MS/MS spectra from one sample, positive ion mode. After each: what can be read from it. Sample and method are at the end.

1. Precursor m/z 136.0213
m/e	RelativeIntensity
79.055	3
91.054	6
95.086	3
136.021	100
Best ion formula, uncertain: C7H6NS+. RT = 10.1 min

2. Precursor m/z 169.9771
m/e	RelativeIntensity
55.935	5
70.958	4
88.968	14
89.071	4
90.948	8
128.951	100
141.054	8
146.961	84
Likely inorganic or metal-containing ion. Estimated probability 0.80. RT = 10.1 min

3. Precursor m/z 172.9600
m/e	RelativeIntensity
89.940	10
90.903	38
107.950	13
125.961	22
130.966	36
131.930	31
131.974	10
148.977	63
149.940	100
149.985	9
Likely inorganic or metal-containing ion. Estimated probability 0.80. RT = 10.1 min

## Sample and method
MS platform: Q Exactive
Study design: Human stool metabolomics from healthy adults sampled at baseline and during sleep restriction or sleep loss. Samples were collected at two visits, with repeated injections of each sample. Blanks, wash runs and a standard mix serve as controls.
Run type: blank
Method: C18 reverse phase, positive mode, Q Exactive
Project: ONR Primary - Stool
MassIVE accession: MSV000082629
